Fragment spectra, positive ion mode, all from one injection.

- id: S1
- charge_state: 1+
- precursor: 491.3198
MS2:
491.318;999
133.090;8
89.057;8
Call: Best ion formula, uncertain: C24H44N4NaO5+. This ion alone may not settle the call. RT = 3.7 min

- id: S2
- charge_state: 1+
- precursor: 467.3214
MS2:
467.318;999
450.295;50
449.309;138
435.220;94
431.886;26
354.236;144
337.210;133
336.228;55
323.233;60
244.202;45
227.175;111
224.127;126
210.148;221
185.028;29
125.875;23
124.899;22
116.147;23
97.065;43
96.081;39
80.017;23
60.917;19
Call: Neutral losses: NH3 to 450.295. Assigned ions: 337.210 C18H29N2O4+, 227.175 C12H23N2O2+, 224.127 C12H18NO3+, 210.148 C12H20NO2+. Likely formula C24H42N4O5 ([M+H]+, ion C24H43N4O5+). RT = 3.6 min

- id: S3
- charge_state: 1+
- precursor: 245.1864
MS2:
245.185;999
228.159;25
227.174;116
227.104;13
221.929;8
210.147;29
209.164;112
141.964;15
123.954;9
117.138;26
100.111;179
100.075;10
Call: Neutral losses: NH3 to 228.159. Low-mass fragments fit 117.138 C6H17N2+, 100.111 C6H14N+. No formula scored well. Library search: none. RT = 0.7 min

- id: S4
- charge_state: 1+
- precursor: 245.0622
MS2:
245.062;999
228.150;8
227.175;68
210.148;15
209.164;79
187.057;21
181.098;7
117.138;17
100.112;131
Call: No formula scored well. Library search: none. RT = 1.3 min

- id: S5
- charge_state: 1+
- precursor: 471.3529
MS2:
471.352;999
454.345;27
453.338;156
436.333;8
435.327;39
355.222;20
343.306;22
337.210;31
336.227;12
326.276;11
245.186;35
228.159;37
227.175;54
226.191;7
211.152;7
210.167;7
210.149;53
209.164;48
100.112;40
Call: The ion is C24H47N4O5+. RT = 3.4 min

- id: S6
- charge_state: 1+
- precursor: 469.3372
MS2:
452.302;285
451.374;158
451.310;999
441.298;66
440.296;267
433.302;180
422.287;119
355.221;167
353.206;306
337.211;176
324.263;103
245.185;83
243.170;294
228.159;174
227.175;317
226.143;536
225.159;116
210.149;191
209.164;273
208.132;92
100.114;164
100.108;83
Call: Likely formula C24H44N4O5 ([M+H]+, ion C24H45N4O5+). A better scan would help confirm this. RT = 3.2 min.
Candidates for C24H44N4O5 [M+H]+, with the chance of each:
  O=C1CCCCC(=O)NCCCCCCNC(=O)CC(O)CCC(=O)NCCCCCCN1 (in silico) 0.07
  O=C1CCCCC(=O)NCCCCC(O)CNC(=O)CCCCC(=O)NCCCCCCN1 (in silico) 0.03
  none of these 0.90

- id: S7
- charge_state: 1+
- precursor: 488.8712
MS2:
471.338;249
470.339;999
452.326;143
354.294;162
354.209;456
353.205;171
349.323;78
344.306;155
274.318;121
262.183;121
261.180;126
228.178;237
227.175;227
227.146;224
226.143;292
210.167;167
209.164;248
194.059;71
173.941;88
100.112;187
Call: Likely inorganic or metal-containing ion. A better scan would help confirm this. RT = 0.6 min

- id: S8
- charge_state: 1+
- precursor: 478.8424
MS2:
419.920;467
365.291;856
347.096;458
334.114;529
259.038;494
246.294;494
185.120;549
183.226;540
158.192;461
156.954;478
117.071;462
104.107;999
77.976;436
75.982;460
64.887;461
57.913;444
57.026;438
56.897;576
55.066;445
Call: Likely inorganic or metal-containing ion. A better scan would help confirm this. RT = 0.6 min

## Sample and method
Source given for the study: environmental samples
MS platform: LTQ Orbitrap Elite
Material: sea spray aerosol on filter
Project: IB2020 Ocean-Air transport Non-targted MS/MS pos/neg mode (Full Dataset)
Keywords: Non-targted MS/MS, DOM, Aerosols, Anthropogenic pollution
